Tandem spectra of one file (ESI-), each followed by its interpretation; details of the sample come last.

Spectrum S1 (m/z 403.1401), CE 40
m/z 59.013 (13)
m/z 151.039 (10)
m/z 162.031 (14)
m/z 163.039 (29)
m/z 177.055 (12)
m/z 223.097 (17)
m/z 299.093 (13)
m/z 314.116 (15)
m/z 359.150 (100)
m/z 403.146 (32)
Likely formula C21H24O8 ([M-H]-, ion C21H23O8-). The spectrum may be mixed. Retention time: 335 s.

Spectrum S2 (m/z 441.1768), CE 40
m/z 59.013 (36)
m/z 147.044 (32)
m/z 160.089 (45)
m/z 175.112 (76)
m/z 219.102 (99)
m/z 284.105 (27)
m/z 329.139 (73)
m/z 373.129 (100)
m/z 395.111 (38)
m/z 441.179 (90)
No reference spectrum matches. No confident formula. The spectrum may be mixed. Retention time: 339 s.

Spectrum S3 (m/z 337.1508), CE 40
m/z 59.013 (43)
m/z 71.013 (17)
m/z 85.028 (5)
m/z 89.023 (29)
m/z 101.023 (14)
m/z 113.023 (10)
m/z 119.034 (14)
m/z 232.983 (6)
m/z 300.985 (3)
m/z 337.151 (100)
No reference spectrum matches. No confident formula. Retention time: 338 s.

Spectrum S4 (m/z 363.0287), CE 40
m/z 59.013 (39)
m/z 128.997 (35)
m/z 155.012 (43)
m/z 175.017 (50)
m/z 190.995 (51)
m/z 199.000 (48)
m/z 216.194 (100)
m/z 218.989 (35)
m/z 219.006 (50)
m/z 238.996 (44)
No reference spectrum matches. No confident formula. The spectrum may be mixed. Retention time: 340 s.

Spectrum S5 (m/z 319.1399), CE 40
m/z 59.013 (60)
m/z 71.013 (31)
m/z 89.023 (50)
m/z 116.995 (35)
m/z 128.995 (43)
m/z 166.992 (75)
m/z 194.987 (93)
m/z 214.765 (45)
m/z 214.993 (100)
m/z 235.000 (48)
The ion is C14H23O8-. Much of the strong signal is not assigned to this ion. The spectrum may be mixed. Retention time: 339 s.

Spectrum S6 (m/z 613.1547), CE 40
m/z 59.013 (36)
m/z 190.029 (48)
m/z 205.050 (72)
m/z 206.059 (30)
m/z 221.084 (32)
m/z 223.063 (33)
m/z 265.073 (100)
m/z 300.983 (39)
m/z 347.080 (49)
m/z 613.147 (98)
The ion is C28H30NaO14-. Another ion of the same compound would help confirm this. The spectrum may be mixed. Retention time: 336 s.

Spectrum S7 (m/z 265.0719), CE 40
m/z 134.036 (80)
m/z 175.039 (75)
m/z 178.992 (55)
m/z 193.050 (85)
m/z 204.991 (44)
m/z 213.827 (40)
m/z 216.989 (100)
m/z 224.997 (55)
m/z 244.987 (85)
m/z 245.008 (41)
The ion is C13H13O6-. Possibly formed in the source. The spectrum may be mixed. Retention time: 340 s.

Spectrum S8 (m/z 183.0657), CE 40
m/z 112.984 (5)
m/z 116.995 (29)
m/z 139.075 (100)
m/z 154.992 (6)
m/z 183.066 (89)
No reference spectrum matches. Ranked ion formulas (unconfirmed): C9H11O4- (39% of fragment height). If right, neutral C9H12O4, [M-H]-. Losses from the precursor: CO2 to 139.075. Retention time: 341 s.

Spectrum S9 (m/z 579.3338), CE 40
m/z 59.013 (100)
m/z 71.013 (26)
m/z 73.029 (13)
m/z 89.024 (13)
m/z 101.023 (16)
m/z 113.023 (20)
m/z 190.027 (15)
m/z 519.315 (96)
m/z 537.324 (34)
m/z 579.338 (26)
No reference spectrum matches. No confident formula. Retention time: 338 s.

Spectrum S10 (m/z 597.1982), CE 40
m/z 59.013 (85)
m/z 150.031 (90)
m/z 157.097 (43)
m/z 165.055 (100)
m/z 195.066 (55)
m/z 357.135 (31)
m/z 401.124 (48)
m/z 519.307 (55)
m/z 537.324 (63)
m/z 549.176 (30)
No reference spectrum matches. No confident formula. The spectrum may be mixed. Retention time: 337 s.

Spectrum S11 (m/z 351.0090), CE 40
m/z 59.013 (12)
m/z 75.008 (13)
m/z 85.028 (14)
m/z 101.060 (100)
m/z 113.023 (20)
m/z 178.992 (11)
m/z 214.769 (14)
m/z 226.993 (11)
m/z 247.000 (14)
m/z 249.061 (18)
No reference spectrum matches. No confident formula. The spectrum may be mixed. Retention time: 337 s.

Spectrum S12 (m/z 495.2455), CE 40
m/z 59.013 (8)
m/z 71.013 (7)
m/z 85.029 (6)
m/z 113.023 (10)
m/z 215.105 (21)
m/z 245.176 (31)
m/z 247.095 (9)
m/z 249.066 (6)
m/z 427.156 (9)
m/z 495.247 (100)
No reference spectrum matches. No confident formula. Retention time: 340 s.

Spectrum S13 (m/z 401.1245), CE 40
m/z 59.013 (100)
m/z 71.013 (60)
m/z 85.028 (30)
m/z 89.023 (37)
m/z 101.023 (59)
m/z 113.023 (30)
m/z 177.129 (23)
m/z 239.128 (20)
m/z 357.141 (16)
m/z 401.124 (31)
Tentative composition C21H21O8-. Estimated probability 0.52. The spectrum may be mixed. Retention time: 338 s.
Peaks: 401.124 C21H21O8- precursor | 113.023 C5H5O3- | 101.023 C4H5O3- | 89.023 C3H5O3- | 85.028 C4H5O2- | 71.013 C3H3O2- | 59.013 C2H3O2-

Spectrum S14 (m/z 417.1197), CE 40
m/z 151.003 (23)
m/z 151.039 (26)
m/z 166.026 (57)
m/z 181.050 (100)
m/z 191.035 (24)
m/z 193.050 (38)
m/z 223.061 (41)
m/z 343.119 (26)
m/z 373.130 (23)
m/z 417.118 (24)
Tentative composition C21H21O9-. Estimated probability 0.56. The spectrum may be mixed. Retention time: 336 s.
Peaks: 417.118 C21H21O9- precursor | 223.061 C11H11O5- | 193.050 C10H9O4- | 191.035 C10H7O4- | 181.050 C9H9O4- | 166.026 C8H6O4-• | 151.039 C8H7O3-

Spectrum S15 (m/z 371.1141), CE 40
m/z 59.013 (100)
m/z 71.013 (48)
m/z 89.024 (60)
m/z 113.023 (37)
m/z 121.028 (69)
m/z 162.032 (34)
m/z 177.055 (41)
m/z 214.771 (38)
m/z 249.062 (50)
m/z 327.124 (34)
Tentative composition C20H19O7-. Another ion of the same compound would help confirm this. Estimated probability 0.87. The spectrum may be mixed. Retention time: 338 s.
Peaks: 177.055 C10H9O3- | 162.032 C9H6O3-• | 121.028 C7H5O2- | 113.023 C5H5O3- | 89.024 C3H5O3- | 71.013 C3H3O2- | 59.013 C2H3O2-

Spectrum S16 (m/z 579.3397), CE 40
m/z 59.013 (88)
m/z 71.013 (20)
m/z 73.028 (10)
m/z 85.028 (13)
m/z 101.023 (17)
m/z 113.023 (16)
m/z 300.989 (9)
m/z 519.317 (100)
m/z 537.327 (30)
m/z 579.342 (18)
The ion is C28H51O12-. Estimated probability 0.99. Retention time: 340 s.
Peaks: 113.023 C5H5O3- | 101.023 C4H5O3- | 85.028 C4H5O2- | 73.028 C3H5O2- | 71.013 C3H3O2- | 59.013 C2H3O2-

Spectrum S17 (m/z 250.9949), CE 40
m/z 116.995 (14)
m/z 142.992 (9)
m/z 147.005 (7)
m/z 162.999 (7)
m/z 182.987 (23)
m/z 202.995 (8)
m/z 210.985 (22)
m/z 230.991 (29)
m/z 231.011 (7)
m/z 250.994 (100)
Tentative composition C7H2F7O2-. A better scan would help confirm this. Retention time: 336 s.

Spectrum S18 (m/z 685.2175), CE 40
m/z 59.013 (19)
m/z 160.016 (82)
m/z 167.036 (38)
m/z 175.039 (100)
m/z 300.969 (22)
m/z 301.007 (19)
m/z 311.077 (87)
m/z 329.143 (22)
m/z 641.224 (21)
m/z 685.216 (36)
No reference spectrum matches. No confident formula. Losses from the precursor: CO2 to 641.224. Retention time: 336 s.

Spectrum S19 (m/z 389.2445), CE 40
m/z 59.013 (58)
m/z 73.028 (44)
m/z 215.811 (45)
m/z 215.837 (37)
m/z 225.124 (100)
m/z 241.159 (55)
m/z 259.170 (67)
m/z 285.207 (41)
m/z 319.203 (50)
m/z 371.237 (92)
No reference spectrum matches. No confident formula. The spectrum may be mixed. Retention time: 339 s.

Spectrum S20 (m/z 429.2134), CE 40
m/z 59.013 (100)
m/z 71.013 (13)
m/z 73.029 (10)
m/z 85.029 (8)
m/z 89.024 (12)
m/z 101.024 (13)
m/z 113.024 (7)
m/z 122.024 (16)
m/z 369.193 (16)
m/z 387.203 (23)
Tentative composition C21H33O9-. Estimated probability 0.65. The spectrum may be mixed. Retention time: 336 s.
Peaks: 113.024 C5H5O3- | 101.024 C4H5O3- | 89.024 C3H5O3- | 85.029 C4H5O2- | 73.029 C3H5O2- | 71.013 C3H3O2- | 59.013 C2H3O2-

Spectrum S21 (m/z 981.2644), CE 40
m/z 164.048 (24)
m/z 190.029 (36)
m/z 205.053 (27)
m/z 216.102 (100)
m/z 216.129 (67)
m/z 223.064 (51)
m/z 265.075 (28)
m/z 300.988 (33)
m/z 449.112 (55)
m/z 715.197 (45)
The ion is C45H50NaO23-. Another ion of the same compound would help confirm this. Retention time: 336 s.

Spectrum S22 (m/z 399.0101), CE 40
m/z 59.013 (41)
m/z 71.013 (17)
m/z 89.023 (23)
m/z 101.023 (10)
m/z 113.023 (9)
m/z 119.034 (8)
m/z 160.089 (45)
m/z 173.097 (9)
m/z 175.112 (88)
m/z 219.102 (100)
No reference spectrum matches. No confident formula. The spectrum may be mixed. Retention time: 338 s.

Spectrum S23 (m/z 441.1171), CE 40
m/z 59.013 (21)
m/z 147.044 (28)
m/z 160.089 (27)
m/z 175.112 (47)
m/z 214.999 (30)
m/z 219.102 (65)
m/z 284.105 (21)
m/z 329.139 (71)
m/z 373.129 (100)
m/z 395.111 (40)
The ion is C21H20F3O7-. Another ion of the same compound would help confirm this. Estimated probability 0.98. The spectrum may be mixed. Retention time: 338 s.
Peaks: 219.102 C10H16FO4- | 147.044 C9H7O2- | 59.013 C2H3O2-

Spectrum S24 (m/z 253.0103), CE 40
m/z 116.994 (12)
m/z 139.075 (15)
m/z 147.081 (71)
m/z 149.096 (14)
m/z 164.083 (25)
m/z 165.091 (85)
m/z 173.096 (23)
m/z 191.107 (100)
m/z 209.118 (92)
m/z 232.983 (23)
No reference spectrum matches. No confident formula. The spectrum may be mixed. Retention time: 339 s.

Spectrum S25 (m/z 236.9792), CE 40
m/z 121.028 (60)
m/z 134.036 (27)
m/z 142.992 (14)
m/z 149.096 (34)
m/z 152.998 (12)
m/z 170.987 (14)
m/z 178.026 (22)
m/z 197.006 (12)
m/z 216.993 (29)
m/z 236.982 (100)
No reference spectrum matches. No confident formula. The spectrum may be mixed. Retention time: 337 s.

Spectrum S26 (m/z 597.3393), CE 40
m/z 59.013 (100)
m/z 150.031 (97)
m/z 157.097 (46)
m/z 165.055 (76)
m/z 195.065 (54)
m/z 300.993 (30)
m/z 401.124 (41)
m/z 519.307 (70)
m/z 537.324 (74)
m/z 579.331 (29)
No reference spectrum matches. No confident formula. Retention time: 336 s.

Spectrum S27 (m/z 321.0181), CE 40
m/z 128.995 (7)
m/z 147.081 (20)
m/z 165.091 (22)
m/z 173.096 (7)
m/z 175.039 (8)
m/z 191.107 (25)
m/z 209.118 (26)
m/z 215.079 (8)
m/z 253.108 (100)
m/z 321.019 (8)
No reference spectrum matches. No confident formula. The spectrum may be mixed. Retention time: 337 s.

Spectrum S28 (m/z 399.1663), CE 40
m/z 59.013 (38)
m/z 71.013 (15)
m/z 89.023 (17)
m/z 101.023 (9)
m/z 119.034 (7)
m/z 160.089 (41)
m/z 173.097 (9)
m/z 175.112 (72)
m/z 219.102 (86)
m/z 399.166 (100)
The ion is C19H27O9-. Estimated probability 1.00. Retention time: 337 s.
Peaks: 399.166 C19H27O9- precursor | 175.112 C12H15O- | 173.097 C12H13O- | 160.089 C11H12O-• | 119.034 C4H7O4- | 101.023 C4H5O3- | 89.023 C3H5O3- | 71.013 C3H3O2- | 59.013 C2H3O2-

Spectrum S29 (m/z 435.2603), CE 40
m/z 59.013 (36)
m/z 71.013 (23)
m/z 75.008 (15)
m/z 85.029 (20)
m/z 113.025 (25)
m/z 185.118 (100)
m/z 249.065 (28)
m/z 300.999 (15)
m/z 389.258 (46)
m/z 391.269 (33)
Tentative composition C21H39O9-. Estimated probability 0.58. The spectrum may be mixed. Retention time: 340 s.
Peaks: 185.118 C10H17O3- | 85.029 C4H5O2- | 75.008 C2H3O3- | 71.013 C3H3O2- | 59.013 C2H3O2-

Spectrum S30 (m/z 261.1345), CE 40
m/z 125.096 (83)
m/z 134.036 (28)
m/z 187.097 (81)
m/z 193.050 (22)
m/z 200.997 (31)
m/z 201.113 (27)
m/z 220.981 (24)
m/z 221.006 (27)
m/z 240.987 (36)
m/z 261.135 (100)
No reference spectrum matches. No confident formula. Losses from the precursor: C2H4O2 to 201.113. The spectrum may be mixed. Retention time: 338 s.

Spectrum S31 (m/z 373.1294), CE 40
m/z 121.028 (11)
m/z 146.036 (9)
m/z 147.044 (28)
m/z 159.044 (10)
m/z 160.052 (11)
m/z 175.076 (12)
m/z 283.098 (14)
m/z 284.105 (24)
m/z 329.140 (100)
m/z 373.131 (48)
The ion is C20H21O7-. Retention time: 337 s.

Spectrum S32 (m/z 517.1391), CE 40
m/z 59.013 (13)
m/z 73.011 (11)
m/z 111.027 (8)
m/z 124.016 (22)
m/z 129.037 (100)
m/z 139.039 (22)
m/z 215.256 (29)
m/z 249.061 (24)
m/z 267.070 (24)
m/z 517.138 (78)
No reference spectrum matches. No confident formula. Retention time: 337 s.

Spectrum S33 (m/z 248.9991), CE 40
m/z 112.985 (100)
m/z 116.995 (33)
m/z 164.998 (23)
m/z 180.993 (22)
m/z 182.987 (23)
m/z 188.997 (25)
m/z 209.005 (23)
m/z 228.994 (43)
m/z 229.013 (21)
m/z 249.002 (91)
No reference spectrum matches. No confident formula. The spectrum may be mixed. Retention time: 337 s.

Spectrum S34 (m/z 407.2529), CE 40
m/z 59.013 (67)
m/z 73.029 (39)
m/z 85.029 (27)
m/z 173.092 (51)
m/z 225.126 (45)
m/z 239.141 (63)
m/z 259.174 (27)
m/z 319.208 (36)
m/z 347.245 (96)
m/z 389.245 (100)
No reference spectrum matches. No confident formula. The spectrum may be mixed. Retention time: 340 s.

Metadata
Organism or sample type: Triticum aestivum
MS platform: Thermo Q Exactive HF-X Orbitrap
Strain: Zhoumai 22
Extract: 80% methanol
Method: negative polarity, C18
Material: grain
This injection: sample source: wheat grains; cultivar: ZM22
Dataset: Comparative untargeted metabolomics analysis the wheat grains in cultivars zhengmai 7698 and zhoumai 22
